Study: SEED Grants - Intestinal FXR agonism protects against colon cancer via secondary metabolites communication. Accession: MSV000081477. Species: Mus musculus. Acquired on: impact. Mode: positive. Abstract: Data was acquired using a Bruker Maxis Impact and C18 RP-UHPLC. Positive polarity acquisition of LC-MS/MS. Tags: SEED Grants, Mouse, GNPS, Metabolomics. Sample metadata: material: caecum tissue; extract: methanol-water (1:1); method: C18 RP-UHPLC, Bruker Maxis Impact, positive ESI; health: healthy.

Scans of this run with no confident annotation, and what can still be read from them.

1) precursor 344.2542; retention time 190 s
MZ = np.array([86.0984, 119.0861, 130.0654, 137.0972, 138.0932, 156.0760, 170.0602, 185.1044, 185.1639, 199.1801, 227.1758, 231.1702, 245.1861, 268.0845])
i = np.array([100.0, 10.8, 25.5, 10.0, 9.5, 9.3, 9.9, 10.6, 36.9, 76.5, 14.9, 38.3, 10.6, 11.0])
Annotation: Ion formula probably C17H34N3O4+. A better scan would help confirm this. (p = 0.85).
Annotated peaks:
  245.1861 C12H25N2O3+ (C5H9NO lost)
  231.1702 C11H23N2O3+ (C6H11NO lost)
  227.1758 C12H23N2O2+ (C5H11NO2 lost)
  199.1801 C11H23N2O+ (C6H11NO3 lost)
  185.1639 C10H21N2O+ (C7H13NO3 lost)
  170.0602 C11H8NO+ (C6H26N2O3 lost)
  156.0760 C6H10N3O2+ (C11H24O2 lost)
  130.0654 C9H8N+
  119.0861 C9H11+
Possible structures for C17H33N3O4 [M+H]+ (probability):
  Leu-Leu-Val, CC(C)CC(N)C(=O)NC(CC(C)C)C(=O)NC(C(=O)O)C(C)C (12%)
  Leu-Val-Leu, CC(C)CC(N)C(=O)NC(C(=O)NC(CC(C)C)C(=O)O)C(C)C (6%)
  Ile-Ile-Val, CCC(C)C(N)C(=O)NC(C(=O)NC(C(=O)O)C(C)C)C(C)CC (4%)
  Leu-Val-Ile, CCC(C)C(NC(=O)C(NC(=O)C(N)CC(C)C)C(C)C)C(=O)O (4%)
  none of these (74%)

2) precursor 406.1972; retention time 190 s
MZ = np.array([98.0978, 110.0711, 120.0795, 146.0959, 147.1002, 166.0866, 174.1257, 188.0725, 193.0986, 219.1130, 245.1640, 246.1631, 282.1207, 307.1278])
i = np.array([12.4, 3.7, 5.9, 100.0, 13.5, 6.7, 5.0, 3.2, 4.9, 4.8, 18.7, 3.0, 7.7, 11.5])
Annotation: Ion formula probably C20H28N3O6+. (p = 0.62).
Annotated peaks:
  307.1278 C15H19N2O5+ (C5H9NO lost)
  245.1640 C15H21N2O+ (C5H7NO5 lost)
  219.1130 C12H15N2O2+ (C8H13NO4 lost)
  166.0866 C9H12NO2+
  146.0959 C10H12N+

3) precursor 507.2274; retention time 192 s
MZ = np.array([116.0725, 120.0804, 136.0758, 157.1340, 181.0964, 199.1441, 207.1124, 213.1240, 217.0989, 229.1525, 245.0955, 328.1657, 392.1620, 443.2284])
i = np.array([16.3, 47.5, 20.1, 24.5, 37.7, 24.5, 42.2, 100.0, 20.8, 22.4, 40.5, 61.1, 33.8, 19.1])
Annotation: By mass alone: 157.1340 C8H17N2O+, 136.0758 C8H10NO+, 120.0804 C8H10N+. Formula: undetermined. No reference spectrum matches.

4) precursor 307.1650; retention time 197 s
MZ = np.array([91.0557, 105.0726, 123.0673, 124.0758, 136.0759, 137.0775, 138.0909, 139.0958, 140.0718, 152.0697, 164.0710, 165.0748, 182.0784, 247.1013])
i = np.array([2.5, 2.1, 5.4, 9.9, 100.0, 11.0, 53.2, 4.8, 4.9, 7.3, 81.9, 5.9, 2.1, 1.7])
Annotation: Ion formula probably C16H23N2O4+. A better scan would help confirm this. (p = 0.73).
Annotated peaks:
  164.0710 C9H10NO2+ (C7H13NO2 lost)
  152.0697 C8H10NO2+ (C8H13NO2 lost)
  138.0909 C8H12NO+ (C8H11NO3 lost)
  136.0759 C8H10NO+ (C8H13NO3 lost)
  124.0758 C7H10NO+ (C9H13NO3 lost)

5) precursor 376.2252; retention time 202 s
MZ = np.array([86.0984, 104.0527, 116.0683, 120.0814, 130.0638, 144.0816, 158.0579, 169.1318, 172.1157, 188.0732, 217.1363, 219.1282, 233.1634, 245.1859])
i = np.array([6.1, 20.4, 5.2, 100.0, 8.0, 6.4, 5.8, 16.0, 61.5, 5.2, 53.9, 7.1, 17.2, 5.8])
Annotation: Ion formula probably C17H34N3O4S+. A better scan would help confirm this. (p = 0.74).
Annotated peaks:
  245.1859 C12H25N2O3+ (C5H9NOS lost)
  217.1363 C10H21N2OS+ (C7H13NO3 lost)
  188.0732 C8H14NO2S+ (C9H20N2O2 lost)
  172.1157 C9H18NS+
  144.0816 C10H10N+
  120.0814 C8H10N+
  104.0527 C4H10NS+
Possible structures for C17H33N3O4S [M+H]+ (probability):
  Met-Leu-Leu, CSCCC(N)C(=O)NC(CC(C)C)C(=O)NC(CC(C)C)C(=O)O (10%)
  Met-Ile-Ile, CCC(C)C(NC(=O)C(NC(=O)C(N)CCSC)C(C)CC)C(=O)O (8%)
  Met-Ile-Leu, CCC(C)C(NC(=O)C(N)CCSC)C(=O)NC(CC(C)C)C(=O)O (6%)
  Leu-Met-Leu, CSCCC(NC(=O)C(N)CC(C)C)C(=O)NC(CC(C)C)C(=O)O (3%)
  Met-Leu-Ile, CCC(C)C(NC(=O)C(CC(C)C)NC(=O)C(N)CCSC)C(=O)O (3%)
  none of these (70%)

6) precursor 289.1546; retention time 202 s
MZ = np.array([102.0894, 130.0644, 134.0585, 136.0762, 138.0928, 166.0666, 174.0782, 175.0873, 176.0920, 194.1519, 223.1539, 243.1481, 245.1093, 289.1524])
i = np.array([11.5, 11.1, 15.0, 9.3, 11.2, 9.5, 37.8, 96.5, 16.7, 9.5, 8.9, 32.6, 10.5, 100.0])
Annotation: By mass alone: 136.0762 C8H10NO+. Formula: undetermined. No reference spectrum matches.

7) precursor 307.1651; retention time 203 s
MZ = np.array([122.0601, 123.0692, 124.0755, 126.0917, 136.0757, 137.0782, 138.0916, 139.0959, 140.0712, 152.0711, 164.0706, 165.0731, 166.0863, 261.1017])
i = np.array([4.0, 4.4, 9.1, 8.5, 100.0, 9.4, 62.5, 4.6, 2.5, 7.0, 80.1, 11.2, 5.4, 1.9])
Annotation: Ion formula probably C16H23N2O4+. Another ion of the same compound would help confirm this. (p = 0.88).
Annotated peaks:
  166.0863 C9H12NO2+ (C7H11NO2 lost)
  164.0706 C9H10NO2+ (C7H13NO2 lost)
  152.0711 C8H10NO2+ (C8H13NO2 lost)
  138.0916 C8H12NO+ (C8H11NO3 lost)
  136.0757 C8H10NO+ (C8H13NO3 lost)
  126.0917 C7H12NO+ (C9H11NO3 lost)
  124.0755 C7H10NO+ (C9H13NO3 lost)
  122.0601 C7H8NO+ (C9H15NO3 lost)

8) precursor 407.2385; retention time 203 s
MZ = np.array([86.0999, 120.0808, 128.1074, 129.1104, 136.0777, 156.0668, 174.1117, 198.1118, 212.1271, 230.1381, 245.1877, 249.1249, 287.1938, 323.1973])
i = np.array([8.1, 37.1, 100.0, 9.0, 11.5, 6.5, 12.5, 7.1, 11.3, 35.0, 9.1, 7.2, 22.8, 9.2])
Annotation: C18H35N2O8+; most likely C18H34N2O8 as [M+H]+. No structure assigned. (p = 0.79).
Annotated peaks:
  323.1973 C17H27N2O4+ (CH8O4 lost)
  230.1381 C11H20NO4+ (C7H15NO4 lost)
  198.1118 C10H16NO3+
  174.1117 C8H16NO3+
  128.1074 C7H14NO+
  120.0808 C8H10N+

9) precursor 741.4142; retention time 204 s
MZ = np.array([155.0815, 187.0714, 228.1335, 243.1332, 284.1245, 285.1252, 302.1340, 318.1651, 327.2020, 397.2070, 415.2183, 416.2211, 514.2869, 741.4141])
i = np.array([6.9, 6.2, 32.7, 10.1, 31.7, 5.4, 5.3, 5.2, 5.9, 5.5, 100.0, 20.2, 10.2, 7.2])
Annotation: Ion formula probably C33H57N8O11+. (p = 0.69).
Annotated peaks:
  741.4141 C33H57N8O11+ precursor
  514.2869 C23H40N5O8+
  318.1651 C13H24N3O6+
  302.1340 C12H20N3O6+
  243.1332 C11H19N2O4+
  228.1335 C10H18N3O3+
  187.0714 C7H11N2O4+
  155.0815 C7H11N2O2+

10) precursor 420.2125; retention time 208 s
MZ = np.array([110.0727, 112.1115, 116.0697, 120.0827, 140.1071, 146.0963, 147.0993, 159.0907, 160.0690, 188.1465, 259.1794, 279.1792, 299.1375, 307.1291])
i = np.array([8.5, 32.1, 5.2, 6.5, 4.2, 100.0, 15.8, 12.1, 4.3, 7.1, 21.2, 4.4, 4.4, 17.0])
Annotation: Ion formula probably C21H30N3O6+. (p = 0.52).
Annotated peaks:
  307.1291 C15H19N2O5+ (C6H11NO lost)
  259.1794 C16H23N2O+ (C5H7NO5 lost)
  159.0907 C10H11N2+
  146.0963 C10H12N+
  140.1071 C8H14NO+
  116.0697 C5H10NO2+
  112.1115 C7H14N+

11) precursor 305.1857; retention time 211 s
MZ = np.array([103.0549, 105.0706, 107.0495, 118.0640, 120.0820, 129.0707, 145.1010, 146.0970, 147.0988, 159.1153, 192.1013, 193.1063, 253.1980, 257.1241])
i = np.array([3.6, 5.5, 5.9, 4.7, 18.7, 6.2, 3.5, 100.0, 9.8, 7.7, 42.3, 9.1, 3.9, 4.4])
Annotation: C17H25N2O3+; most likely C17H24N2O3 as [M+H]+. No structure assigned. A better scan would help confirm this. (p = 0.75).
Annotated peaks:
  192.1013 C11H14NO2+ (C6H11NO lost)
  146.0970 C10H12N+ (C7H13NO3 lost)
  129.0707 C10H9+ (C7H16N2O3 lost)
  107.0495 C7H7O+ (C10H18N2O2 lost)
  105.0706 C8H9+

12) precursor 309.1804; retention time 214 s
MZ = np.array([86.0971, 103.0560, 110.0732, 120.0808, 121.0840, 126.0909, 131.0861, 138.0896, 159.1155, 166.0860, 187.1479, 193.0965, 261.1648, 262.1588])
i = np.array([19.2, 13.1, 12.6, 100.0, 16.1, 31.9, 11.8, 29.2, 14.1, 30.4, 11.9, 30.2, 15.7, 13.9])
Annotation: Ion formula probably C16H25N2O4+. Class: Carboxylic acids and derivatives. (p = 0.84).
Annotated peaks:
  193.0965 C10H13N2O2+ (C6H12O2 lost)
  187.1479 C14H19+ (C2H6N2O4 lost)
  166.0860 C9H12NO2+ (C7H13NO2 lost)
  131.0861 C10H11+ (C6H14N2O4 lost)
  126.0909 C7H12NO+ (C9H13NO3 lost)
  120.0808 C8H10N+ (C8H15NO4 lost)
  86.0971 C5H12N+
Possible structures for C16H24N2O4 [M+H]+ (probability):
  Bestatin, CC(C)CC(NC(=O)C(O)C(N)Cc1ccccc1)C(=O)O (23%)
  none of these (77%)

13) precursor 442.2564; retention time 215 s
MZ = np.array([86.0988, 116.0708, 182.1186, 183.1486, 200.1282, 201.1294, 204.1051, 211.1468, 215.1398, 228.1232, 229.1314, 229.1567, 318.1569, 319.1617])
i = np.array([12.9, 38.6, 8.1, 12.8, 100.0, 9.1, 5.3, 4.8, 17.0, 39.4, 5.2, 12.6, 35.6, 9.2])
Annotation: Ion formula probably C21H36N3O7+. A better scan would help confirm this. (p = 0.65).
Annotated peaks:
  229.1567 C14H19N3+•
  228.1232 C11H18NO4+
  215.1398 C10H19N2O3+
  200.1282 C10H18NO3+
  183.1486 C10H19N2O+
  116.0708 C5H10NO2+
Possible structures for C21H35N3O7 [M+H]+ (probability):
  COC(=O)CCC(=O)NC(CC(C)C)C(=O)NC(C(=O)N1CCCC1C(=O)O)C(C)C (13%)
  none of these (87%)

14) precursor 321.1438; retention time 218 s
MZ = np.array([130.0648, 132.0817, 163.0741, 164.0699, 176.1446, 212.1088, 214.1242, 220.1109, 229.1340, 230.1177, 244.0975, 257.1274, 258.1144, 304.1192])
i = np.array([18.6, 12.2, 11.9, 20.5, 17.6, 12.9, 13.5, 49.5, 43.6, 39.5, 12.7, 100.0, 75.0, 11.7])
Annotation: Ion formula probably C16H21N2O5+. (p = 0.83).
Annotated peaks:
  304.1192 C16H18NO5+ (NH3 lost)
  257.1274 C15H17N2O2+ (CH2O2 + H2O lost)
  244.0975 C14H14NO3+ (C2H7NO2 lost)
  230.1177 C14H16NO2+ (C2H5NO3 lost)
  229.1340 C14H17N2O+ (C2H4O4 lost)
  164.0699 C9H10NO2+ (C7H11NO3 lost)
  132.0817 C9H10N+ (C7H11NO5 lost)
  130.0648 C9H8N+ (C7H13NO5 lost)

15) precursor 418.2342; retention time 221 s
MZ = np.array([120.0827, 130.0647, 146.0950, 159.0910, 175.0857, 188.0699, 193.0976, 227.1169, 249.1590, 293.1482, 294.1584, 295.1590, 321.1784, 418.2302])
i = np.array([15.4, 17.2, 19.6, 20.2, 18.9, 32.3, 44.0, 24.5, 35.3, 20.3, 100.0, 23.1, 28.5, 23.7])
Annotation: By mass alone: 159.0910 C10H11N2+, 130.0647 C9H8N+. Formula: undetermined. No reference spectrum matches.
